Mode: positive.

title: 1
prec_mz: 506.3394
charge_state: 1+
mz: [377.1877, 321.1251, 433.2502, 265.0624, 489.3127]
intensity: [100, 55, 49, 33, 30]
label: ["C21H30O4P+", "C17H22O4P+", "C25H38O4P+ (loss of C4H11N)", "C13H14O4P+", "C29H46O4P+ (loss of NH3)"]
Interpretation: Tentatively bis(2,4-ditert-butylphenyl) methyl phosphate, COP(=O)(Oc1ccc(C(C)(C)C)cc1C(C)(C)C)Oc1ccc(C(C)(C)C)cc1C(C)(C)C (C29H45O4P, [M+NH4]+). tR 718 s.
Possible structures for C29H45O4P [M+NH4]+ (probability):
  bis(2,4-ditert-butylphenyl) methyl phosphate, COP(=O)(Oc1ccc(C(C)(C)C)cc1C(C)(C)C)Oc1ccc(C(C)(C)C)cc1C(C)(C)C 64%
  other 36%

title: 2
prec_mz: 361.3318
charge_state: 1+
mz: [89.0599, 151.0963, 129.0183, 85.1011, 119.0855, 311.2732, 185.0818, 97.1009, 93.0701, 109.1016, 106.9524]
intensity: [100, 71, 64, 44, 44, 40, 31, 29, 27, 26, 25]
label: [null, "C6H15O4+", null, "C6H13+", "C9H11+", null, null, "C7H13+", "C7H9+", "C8H13+", null]
Interpretation: Tentatively 2-[2-(2-pentadecoxyethoxy)ethoxy]ethanol, CCCCCCCCCCCCCCCOCCOCCOCCO or a related isomer (C21H44O4, [M+H]+). Likely class: Organooxygen compounds. tR 700 s.
Possible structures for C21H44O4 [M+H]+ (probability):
  2-[2-(2-pentadecoxyethoxy)ethoxy]ethanol, CCCCCCCCCCCCCCCOCCOCCOCCO 43%
  other 57%

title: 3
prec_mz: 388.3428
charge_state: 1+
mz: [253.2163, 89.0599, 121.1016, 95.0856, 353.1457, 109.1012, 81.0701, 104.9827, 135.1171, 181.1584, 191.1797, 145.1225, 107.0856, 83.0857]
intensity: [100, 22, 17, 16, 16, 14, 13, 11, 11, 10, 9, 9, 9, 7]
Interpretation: Best ion formula, uncertain: C22H46NO4+. tR 702 s.

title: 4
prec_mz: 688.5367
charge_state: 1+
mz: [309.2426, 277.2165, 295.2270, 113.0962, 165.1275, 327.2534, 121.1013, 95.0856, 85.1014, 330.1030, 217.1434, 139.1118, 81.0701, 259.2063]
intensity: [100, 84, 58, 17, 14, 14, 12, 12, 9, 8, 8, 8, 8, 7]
label: ["C19H33O3+", "C18H29O2+", "C18H31O3+", "C7H13O+", "C11H17O+", "C19H35O4+", "C9H13+", "C7H11+", "C6H13+", null, "C11H21O4+", "C9H15O+", "C6H9+", "C18H27O+"]
Interpretation: Likely formula C38H70O9 ([M+NH4]+, ion C38H74NO9+). A better scan would help confirm this. tR 699 s.
Possible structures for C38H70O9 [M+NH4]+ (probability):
  CCCCCCCCOCCOCCOCCOCCOCCOCCOCCOCCOc1ccc(CCCCCCCC)cc1 6%
  CC(C)(C)CC(C)(C)c1ccc(OCCOCCOCCOCCOCCOCCOCCOCCO)c(C(C)(C)CC(C)(C)C)c1 (in silico) 4%
  other 90%

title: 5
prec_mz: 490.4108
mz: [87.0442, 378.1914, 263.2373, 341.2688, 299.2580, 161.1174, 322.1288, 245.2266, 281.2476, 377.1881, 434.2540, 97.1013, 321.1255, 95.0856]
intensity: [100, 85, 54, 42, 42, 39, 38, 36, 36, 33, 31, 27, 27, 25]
label: ["C4H7O2+", null, "C18H31O+", null, "C18H35O3+", "C8H17O3+", null, "C18H29+", null, null, null, "C7H13+", null, "C7H11+"]
Interpretation: Likely formula C27H52O6 ([M+NH4]+, ion C27H56NO6+). A better scan would help confirm this. tR 720 s.

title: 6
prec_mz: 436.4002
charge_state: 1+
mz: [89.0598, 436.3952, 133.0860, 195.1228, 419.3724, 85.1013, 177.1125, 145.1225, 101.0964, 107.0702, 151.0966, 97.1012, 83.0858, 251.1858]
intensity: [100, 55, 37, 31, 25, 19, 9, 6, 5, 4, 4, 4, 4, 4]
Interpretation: Mass differences fit NH3 to 419.3724. Fragments with one fitting formula: 145.1225 C8H17O2+, 133.0860 C6H13O3+, 101.0964 C6H13O+, 89.0598 C4H9O2+, 85.1013 C6H13+. Often a marker: 133.0860 (polyethylene glycol unit), 89.0598 (polyethylene glycol unit); isomers are possible. No formula scored well. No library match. tR 716 s.

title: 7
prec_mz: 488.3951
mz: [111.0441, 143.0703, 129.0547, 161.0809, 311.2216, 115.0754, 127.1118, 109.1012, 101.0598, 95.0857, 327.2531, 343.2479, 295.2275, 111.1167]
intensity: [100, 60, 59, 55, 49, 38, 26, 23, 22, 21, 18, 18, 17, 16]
label: ["C6H7O2+", "C7H11O3+", "C6H9O3+", "C7H13O4+", null, "C6H11O2+", "C8H15O+", "C8H13+", "C5H9O2+", "C7H11+", "C19H35O4+", "C19H35O5+", null, "C8H15+"]
Interpretation: Likely formula C27H50O6 ([M+NH4]+, ion C27H54NO6+). tR 720 s.

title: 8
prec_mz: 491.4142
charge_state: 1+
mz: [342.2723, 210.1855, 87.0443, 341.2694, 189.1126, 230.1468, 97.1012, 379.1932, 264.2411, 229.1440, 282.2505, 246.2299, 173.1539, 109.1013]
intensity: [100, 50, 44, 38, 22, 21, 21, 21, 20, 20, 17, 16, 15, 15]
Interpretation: Best ion formula, uncertain: C27H56NO6+. The selected precursor is its M+1 isotope peak. tR 721 s.

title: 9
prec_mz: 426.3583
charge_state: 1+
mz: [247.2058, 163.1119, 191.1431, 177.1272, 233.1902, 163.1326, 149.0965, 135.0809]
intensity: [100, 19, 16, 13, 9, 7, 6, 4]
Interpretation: Composition C25H48NO4+; not identified further. A better scan would help confirm this. Some main peaks are unassigned, so the spectrum may be mixed. tR 699 s.

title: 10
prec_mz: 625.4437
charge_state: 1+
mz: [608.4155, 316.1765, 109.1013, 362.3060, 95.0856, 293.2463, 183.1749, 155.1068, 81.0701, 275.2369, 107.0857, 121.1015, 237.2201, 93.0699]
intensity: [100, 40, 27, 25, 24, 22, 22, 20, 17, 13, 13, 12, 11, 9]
label: ["C34H58NO8+ (loss of NH3)", "C15H26NO6+", "C8H13+", "C23H40NO2+", "C7H11+", null, "C12H23O+", "C9H15O2+", "C6H9+", "C19H31O+", "C8H11+", "C9H13+", null, "C7H9+"]
Interpretation: Likely formula C34H57NO8 ([M+NH4]+, ion C34H61N2O8+). tR 706 s.

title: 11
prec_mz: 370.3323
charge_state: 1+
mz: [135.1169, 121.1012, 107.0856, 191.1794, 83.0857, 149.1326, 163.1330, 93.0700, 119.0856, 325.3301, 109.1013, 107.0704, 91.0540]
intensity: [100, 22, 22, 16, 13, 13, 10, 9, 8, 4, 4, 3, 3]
label: ["C10H15+", "C9H13+", "C8H11+", "C14H23+", "C6H11+", "C11H17+", "C8H19O3+", "C7H9+", "C9H11+", null, null, null, null]
Interpretation: Best ion formula, uncertain: C22H44NO3+. tR 701 s.

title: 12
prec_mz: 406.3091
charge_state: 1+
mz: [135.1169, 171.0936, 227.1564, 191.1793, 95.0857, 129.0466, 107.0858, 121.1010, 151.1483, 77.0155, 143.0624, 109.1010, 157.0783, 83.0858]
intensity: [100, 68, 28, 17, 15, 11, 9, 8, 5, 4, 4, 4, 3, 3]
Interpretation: Fragments with one fitting formula: 135.1169 C10H15+, 121.1010 C9H13+, 107.0858 C8H11+, 95.0857 C7H11+. Formula candidates: C21H45NO4P+ 0.25. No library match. tR 723 s.

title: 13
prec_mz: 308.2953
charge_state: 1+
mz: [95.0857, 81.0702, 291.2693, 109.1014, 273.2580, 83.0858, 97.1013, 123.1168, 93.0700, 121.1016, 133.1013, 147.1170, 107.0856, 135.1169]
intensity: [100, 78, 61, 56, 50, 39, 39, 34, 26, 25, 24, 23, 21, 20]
label: ["C7H11+", "C6H9+", "C20H35O+ (loss of NH3)", "C8H13+", "C20H33+ (loss of H2O + NH3)", "C6H11+", "C7H13+", "C9H15+", "C7H9+", "C9H13+", "C10H13+", "C11H15+", "C8H11+", "C10H15+"]
Interpretation: A weak lead: FA 20:2 amide, C20H37NO, [M+H]+. tR 703 s.

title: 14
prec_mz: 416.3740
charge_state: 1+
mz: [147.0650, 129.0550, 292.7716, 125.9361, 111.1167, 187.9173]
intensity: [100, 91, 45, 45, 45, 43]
label: ["C6H11O4+", "C6H9O3+", null, null, "C8H15+", null]
Interpretation: Best ion formula, uncertain: C24H50NO4+. tR 715 s.
Possible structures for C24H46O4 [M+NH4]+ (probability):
  6-octadecoxy-6-oxohexanoic acid, CCCCCCCCCCCCCCCCCCOC(=O)CCCCC(=O)O 10%
  dinonyl hexanedioate, CCCCCCCCCOC(=O)CCCCC(=O)OCCCCCCCCC 6%
  1-O-decyl 6-O-(6-methylheptyl) hexanedioate, CCCCCCCCCCOC(=O)CCCCC(=O)OCCCCCC(C)C 4%
  6-O-decyl 1-O-octyl hexanedioate, CCCCCCCCCCOC(=O)CCCCC(=O)OCCCCCCCC 3%
  other 77%

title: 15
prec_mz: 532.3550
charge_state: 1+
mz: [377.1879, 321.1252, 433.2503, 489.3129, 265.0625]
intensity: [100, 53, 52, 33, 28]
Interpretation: Formula candidates: C31H51NO4P+ 0.20. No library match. tR 719 s.

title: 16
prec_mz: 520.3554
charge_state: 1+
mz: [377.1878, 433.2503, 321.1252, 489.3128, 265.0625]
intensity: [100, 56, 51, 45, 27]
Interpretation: Mass differences fit CH5N to 489.3128. Formula candidates: C30H51NO4P+ 0.41. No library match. tR 718 s.

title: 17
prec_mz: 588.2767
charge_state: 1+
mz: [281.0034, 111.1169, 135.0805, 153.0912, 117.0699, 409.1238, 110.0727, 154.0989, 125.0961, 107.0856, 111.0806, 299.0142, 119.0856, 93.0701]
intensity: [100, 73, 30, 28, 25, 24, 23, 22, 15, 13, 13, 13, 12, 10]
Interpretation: Fragments with one fitting formula: 153.0912 C9H13O2+, 135.0805 C9H11O+, 125.0961 C8H13O+, 119.0856 C9H11+, 117.0699 C9H9+, 111.1169 C8H15+, 111.0806 C7H11O+, 107.0856 C8H11+, 93.0701 C7H9+. Formula candidates: C26H42N3O12+ 0.09. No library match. tR 710 s.

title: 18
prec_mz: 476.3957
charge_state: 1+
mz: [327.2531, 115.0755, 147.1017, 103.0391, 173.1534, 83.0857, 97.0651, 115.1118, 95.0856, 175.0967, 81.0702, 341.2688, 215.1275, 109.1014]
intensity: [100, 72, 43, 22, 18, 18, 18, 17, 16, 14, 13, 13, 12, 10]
label: [null, "C6H11O2+", "C7H15O3+", "C4H7O3+", "C10H21O2+", "C6H11+", "C6H9O+", "C7H15O+", "C7H11+", "C8H15O4+", "C6H9+", null, "C11H19O4+", "C8H13+"]
Interpretation: Best ion formula, uncertain: C26H54NO6+. A better scan would help confirm this. tR 708 s.

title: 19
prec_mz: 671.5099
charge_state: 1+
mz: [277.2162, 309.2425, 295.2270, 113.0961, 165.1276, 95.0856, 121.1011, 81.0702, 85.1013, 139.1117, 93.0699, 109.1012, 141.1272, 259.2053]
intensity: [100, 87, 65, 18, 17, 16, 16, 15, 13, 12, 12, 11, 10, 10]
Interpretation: Formula candidates: C38H71O9+ 0.85. Top candidate: [M+H]+ of C38H70O9. Assuming C38H71O9+: fragments: 309.2425 C19H33O3+, 295.2270 C18H31O3+, 277.2162 C18H29O2+, 259.2053 C18H27O+, 165.1276 C11H17O+, 141.1272 C9H17O+, 139.1117 C9H15O+, 121.1011 C9H13+, 113.0961 C7H13O+, 109.1012 C8H13+, 95.0856 C7H11+, 93.0699 C7H9+, 85.1013 C6H13+, 81.0702 C6H9+. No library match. tR 696 s.

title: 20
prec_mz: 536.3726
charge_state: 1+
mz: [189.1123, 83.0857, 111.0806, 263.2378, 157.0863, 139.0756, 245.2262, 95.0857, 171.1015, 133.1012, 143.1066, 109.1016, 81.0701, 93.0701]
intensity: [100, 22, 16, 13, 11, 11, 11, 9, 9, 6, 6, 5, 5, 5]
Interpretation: Fragments with one fitting formula: 171.1015 C9H15O3+, 157.0863 C8H13O3+, 143.1066 C8H15O2+, 139.0756 C8H11O2+, 133.1012 C10H13+, 111.0806 C7H11O+, 109.1016 C8H13+, 95.0857 C7H11+, 93.0701 C7H9+, 83.0857 C6H11+, 81.0701 C6H9+. Formula candidates: C27H55NO7P+ 0.23; C34H50NO4+ 0.16. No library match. tR 712 s.

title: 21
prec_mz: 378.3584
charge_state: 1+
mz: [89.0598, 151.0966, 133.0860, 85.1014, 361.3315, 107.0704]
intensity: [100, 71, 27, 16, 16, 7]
label: [null, "C6H15O4+", null, "C6H13+", "C21H45O4+ (loss of NH3)", "C4H11O3+"]
Interpretation: Tentatively 2-[2-(2-pentadecoxyethoxy)ethoxy]ethanol, CCCCCCCCCCCCCCCOCCOCCOCCO or a related isomer (C21H44O4, [M+NH4]+). Likely class: Organooxygen compounds. tR 699 s.
Possible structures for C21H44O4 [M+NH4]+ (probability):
  2-[2-(2-pentadecoxyethoxy)ethoxy]ethanol, CCCCCCCCCCCCCCCOCCOCCOCCO 66%
  other 34%

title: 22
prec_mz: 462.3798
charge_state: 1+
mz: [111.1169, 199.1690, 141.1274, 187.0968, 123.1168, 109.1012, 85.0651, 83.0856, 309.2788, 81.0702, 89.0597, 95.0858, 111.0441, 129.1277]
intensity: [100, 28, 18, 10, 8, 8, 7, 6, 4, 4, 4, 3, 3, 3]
label: ["C8H15+", "C12H23O2+", "C9H17O+", "C9H15O4+", "C9H15+", "C8H13+", "C5H9O+", "C6H11+", null, null, null, null, null, null]
Interpretation: Likely formula C25H48O6 ([M+NH4]+, ion C25H52NO6+). tR 711 s.

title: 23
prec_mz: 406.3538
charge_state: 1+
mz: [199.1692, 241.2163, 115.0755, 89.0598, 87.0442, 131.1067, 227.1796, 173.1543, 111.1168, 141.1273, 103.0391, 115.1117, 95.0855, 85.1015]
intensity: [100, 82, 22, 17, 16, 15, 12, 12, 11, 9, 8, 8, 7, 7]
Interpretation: Fragments with one fitting formula: 141.1273 C9H17O+, 131.1067 C7H15O2+, 115.1117 C7H15O+, 115.0755 C6H11O2+, 111.1168 C8H15+, 103.0391 C4H7O3+, 95.0855 C7H11+, 89.0598 C4H9O2+, 87.0442 C4H7O2+, 85.1015 C6H13+. Often a marker: 89.0598 (polyethylene glycol unit); isomers are possible. Formula candidates: C22H48NO5+ 0.31. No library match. tR 698 s.

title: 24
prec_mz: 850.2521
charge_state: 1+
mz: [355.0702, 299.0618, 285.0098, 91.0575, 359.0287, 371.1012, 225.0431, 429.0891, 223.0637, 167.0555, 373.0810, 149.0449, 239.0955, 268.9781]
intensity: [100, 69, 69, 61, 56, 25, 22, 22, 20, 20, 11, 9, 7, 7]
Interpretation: Reads as siloxane background ion. tR 703 s.

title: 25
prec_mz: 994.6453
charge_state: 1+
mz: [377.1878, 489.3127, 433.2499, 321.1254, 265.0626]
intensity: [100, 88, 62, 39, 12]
label: ["C21H30O4P+", "C29H46O4P+", "C25H38O4P+", "C17H22O4P+", "C13H14O4P+"]
Interpretation: Tentatively bis(2,4-ditert-butylphenyl) methyl phosphate, COP(=O)(Oc1ccc(C(C)(C)C)cc1C(C)(C)C)Oc1ccc(C(C)(C)C)cc1C(C)(C)C (C29H45O4P, [2M+NH4]+). Another ion of the same compound would help confirm this. tR 720 s.

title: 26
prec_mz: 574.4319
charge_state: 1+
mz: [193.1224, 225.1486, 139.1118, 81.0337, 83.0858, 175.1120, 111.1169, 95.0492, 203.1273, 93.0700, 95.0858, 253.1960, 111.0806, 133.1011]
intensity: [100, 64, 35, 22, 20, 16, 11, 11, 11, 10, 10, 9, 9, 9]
label: ["C12H17O2+", "C13H21O3+", "C9H15O+", "C5H5O+", "C6H11+", "C12H15O+", "C8H15+", "C6H7O+", "C10H19O4+", "C7H9+", "C7H11+", "C19H25+", "C7H11O+", "C10H13+"]
Interpretation: Likely formula C31H56O8 ([M+NH4]+, ion C31H60NO8+). A better scan would help confirm this. tR 712 s.

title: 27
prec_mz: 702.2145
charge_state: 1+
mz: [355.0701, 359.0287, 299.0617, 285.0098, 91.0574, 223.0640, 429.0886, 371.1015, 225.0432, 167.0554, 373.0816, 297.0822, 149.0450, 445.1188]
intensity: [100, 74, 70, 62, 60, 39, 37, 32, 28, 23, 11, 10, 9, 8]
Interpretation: Reads as siloxane background ion. tR 721 s.

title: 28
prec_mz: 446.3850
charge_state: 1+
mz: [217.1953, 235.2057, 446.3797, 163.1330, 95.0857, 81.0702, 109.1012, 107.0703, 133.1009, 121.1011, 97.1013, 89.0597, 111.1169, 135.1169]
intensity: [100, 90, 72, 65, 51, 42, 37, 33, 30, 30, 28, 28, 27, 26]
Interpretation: Formula candidates: C25H52NO5+ 0.82. Assuming C25H52NO5+: fragments: 235.2057 C16H27O+, 217.1953 C16H25+, 163.1330 C8H19O3+, 135.1169 C10H15+, 133.1009 C10H13+, 121.1011 C9H13+, 111.1169 C8H15+, 109.1012 C8H13+, 107.0703 C4H11O3+, 97.1013 C7H13+, 95.0857 C7H11+, 81.0702 C6H9+. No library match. tR 705 s.

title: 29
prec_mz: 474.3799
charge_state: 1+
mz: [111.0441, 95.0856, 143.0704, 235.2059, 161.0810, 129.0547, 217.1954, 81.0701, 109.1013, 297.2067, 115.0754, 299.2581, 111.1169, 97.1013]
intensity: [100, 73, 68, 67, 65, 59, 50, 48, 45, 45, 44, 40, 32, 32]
label: ["C6H7O2+", "C7H11+", "C7H11O3+", "C16H27O+", "C7H13O4+", "C6H9O3+", "C16H25+", "C6H9+", "C8H13+", null, "C6H11O2+", "C18H35O3+", "C8H15+", "C7H13+"]
Interpretation: Likely formula C26H48O6 ([M+NH4]+, ion C26H52NO6+). A better scan would help confirm this. tR 706 s.

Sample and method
Source given for the study: environmental samples
Mass spectrometer: Q Exactive
Preparation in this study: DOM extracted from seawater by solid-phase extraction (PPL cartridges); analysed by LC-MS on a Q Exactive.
Run details: method: Q Exactive LC-MS; setting: coral reef; extract: solid-phase extraction (PPL); material: coral reef seawater dissolved organic matter
Dataset: DOM - Curacao Coral Reef
Tags: DOM, Coral Reef, Curacao, non-targted Metabolomics
Repository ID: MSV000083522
